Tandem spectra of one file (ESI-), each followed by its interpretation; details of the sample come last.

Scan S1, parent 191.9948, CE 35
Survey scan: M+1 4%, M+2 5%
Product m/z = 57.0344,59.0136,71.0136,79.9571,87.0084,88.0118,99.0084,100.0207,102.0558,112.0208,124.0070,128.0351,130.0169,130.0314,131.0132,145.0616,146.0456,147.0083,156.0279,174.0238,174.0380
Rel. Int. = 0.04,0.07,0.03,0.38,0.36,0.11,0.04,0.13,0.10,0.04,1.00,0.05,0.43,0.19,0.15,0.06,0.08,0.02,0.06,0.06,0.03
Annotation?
Likely Taurine, NCCS(=O)(=O)O (C2H7NO3S, [M-H+HCOONa]-). Another ion of the same compound would help confirm this. Retention 41 s.

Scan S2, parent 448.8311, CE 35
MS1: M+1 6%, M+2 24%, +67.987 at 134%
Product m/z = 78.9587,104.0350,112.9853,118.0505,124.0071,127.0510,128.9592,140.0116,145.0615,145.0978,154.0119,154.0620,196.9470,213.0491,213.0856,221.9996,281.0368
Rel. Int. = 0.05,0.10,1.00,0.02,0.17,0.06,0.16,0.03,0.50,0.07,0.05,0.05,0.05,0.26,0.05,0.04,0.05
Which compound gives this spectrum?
Likely inorganic or metal-containing ion. A better scan would help confirm this. Retention 38 s.

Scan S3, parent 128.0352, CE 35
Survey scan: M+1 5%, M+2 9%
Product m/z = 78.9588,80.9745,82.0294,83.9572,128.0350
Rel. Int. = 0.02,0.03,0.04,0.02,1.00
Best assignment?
Precursor loses CH2O2 to 82.0294. The ion is C5H6NO3-. Retention 43 s.

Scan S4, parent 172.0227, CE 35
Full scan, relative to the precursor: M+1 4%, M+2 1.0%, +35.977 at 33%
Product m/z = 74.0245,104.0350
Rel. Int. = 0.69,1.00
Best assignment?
Likely SERINE, NC(CO)C(=O)O (C3H7NO3, [M-H+HCOONa]-). Likely class: Carboxylic acids and derivatives. Another ion of the same compound would help confirm this. Retention 39 s.

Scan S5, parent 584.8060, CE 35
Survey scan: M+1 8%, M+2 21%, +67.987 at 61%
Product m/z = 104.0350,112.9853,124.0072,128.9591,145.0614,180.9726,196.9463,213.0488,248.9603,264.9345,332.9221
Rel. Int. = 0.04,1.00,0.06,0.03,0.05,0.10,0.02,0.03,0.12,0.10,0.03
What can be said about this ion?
Likely inorganic or metal-containing ion. Retention 38 s.

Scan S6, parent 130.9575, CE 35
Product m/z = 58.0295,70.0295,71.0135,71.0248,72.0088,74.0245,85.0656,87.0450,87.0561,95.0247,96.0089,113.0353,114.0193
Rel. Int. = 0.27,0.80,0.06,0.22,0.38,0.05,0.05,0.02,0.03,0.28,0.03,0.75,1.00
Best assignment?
Unknown. The spectrum may be mixed. Retention 38 s.

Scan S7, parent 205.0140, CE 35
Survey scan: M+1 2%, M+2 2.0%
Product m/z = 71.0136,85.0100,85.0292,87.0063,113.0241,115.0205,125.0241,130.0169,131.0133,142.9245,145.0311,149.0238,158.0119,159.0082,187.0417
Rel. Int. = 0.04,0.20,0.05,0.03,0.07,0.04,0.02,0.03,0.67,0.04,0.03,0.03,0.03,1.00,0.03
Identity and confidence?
Likely inorganic or metal-containing ion. A better scan would help confirm this. Retention 42 s.

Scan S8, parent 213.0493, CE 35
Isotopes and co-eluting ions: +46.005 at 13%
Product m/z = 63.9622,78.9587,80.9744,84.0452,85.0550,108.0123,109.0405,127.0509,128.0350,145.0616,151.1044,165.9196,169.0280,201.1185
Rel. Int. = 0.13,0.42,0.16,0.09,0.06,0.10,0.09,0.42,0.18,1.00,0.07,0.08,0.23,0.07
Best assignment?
Likely Glutamine, NC(=O)CCC(N)C(=O)O (C5H10N2O3, [M-H+HCOONa]-). Likely class: Carboxylic acids and derivatives. Another ion of the same compound would help confirm this. Retention 41 s.

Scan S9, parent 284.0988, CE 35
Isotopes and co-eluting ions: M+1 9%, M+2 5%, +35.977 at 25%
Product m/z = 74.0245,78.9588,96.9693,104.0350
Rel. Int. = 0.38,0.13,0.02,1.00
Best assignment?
Precursor loses C6H12O6 to 104.0350. Best ion formula, uncertain: C9H18NO9-. Retention 41 s.
Structure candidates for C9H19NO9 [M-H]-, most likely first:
  NC(CO)C(=O)OC(O)C(O)C(O)C(O)C(O)CO (in silico) 15%
  not listed 85%

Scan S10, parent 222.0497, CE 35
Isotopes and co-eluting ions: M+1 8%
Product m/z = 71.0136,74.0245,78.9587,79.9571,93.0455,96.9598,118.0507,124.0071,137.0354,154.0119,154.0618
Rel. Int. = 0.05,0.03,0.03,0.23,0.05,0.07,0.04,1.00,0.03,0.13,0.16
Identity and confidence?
The ion is C7H9N3NaO4-. Another ion of the same compound would help confirm this. Much of the strong signal is not assigned to this ion. Retention 40 s.

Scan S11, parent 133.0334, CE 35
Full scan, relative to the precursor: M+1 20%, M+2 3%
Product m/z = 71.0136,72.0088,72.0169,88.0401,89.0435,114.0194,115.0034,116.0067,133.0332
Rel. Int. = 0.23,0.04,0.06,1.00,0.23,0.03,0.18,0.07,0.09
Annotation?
[M-H]- of C4H7NO4; probably Aspartic acid, NC(CC(=O)O)C(=O)O or a near isomer. The selected precursor is its M+1 isotope peak. Retention 43 s.

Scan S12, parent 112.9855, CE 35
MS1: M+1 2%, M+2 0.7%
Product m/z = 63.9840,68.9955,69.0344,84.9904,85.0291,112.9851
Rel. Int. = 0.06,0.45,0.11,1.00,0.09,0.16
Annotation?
Precursor loses CO to 84.9904, CO2 to 68.9955. Likely Trifluoroacetic acid, O=C(O)C(F)(F)F (C2HF3O2, [M-H]-). Retention 39 s.
Structure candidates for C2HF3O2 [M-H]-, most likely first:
  Trifluoroacetic acid, O=C(O)C(F)(F)F 74%
  not listed 26%

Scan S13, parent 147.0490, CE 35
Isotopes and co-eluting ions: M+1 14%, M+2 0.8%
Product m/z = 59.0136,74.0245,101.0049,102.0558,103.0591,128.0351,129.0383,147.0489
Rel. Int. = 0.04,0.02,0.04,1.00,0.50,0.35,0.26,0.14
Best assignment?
Precursor loses H2O to 129.0383. Tentatively glutamic acid, NC(CCC(=O)O)C(=O)O (C5H9NO4, [M-H]-). The selected precursor is its M+1 isotope peak. Retention 43 s.

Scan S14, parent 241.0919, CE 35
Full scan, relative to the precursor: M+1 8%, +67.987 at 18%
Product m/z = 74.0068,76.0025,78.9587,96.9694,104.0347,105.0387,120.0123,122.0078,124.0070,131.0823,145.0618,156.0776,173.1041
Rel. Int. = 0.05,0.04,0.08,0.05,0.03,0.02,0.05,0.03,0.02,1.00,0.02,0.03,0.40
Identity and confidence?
Tentatively Arginine, NC(N)=NCCCC(N)C(=O)O or a related isomer (C6H14N4O2, [M-H+HCOONa]-). Another ion of the same compound would help confirm this. Retention 40 s.

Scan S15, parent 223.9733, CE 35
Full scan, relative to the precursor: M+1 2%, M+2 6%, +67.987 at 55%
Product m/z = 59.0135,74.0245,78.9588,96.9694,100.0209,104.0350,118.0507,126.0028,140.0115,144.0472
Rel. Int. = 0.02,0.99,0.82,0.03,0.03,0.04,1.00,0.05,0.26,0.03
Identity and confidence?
Likely inorganic or metal-containing ion. A better scan would help confirm this. Retention 40 s.

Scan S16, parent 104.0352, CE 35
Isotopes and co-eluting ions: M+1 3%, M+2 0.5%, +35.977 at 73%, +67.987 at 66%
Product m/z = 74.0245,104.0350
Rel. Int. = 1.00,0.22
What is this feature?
Precursor loses CH2O to 74.0245. Best structure, with high confidence: SERINE, NC(CO)C(=O)O (C3H7NO3, [M-H]-). Retention 39 s.
Structure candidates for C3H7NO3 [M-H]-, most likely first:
  SERINE, NC(CO)C(=O)O 91%
  not listed 9%

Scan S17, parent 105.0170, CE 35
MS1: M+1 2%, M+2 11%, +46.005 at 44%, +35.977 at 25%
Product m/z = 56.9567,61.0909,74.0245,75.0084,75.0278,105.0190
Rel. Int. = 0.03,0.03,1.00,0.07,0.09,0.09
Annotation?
Best ion formula, uncertain: C3H5O4-. Much of the strong signal is not assigned to this ion. Retention 43 s.

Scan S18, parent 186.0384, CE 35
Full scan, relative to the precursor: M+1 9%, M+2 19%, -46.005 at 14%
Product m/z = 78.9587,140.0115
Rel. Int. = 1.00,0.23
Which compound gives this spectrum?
Best ion formula, uncertain: C5H9NNaO5-. Another ion of the same compound would help confirm this. Much of the strong signal is not assigned to this ion. Retention 42 s.

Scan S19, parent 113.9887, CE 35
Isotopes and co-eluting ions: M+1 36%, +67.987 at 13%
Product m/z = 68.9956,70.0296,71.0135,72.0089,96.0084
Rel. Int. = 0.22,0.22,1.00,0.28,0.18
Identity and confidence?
Unknown. Retention 40 s.

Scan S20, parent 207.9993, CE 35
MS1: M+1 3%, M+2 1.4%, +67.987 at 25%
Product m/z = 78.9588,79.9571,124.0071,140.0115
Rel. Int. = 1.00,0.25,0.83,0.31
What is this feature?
Likely Ethanolamine phosphate, NCCOP(=O)(O)O (C2H8NO4P, [M-H+HCOONa]-). Another ion of the same compound would help confirm this. Retention 40 s.

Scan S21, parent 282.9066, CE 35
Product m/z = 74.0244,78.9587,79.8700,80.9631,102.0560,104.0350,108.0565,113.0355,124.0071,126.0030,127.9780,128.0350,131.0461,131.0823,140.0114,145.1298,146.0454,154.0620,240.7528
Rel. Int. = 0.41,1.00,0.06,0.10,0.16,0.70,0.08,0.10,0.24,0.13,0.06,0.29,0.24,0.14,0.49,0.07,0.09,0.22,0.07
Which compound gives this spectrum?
Unknown. The spectrum may be mixed. Retention 40 s.

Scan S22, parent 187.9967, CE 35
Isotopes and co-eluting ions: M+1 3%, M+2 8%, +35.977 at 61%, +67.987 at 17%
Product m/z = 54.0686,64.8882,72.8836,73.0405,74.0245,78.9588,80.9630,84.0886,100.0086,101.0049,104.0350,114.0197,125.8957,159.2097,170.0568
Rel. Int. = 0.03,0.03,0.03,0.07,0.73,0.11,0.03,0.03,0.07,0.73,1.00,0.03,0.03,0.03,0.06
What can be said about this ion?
Unassigned. Retention 40 s.

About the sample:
Sample origin: Homo sapiens
MS platform: Thermo Fusion Tribrid Orbitrap
Sample: treatment: before FMT-AID; material: colon biopsy; clinical group: ulcerative colitis; factor: Pre-FMT; chromatography: Reversed phase; ACQUITY UPLC CSH C18 (100 x 1 mm, 1.7 um); sample source: Biopsy
Dataset: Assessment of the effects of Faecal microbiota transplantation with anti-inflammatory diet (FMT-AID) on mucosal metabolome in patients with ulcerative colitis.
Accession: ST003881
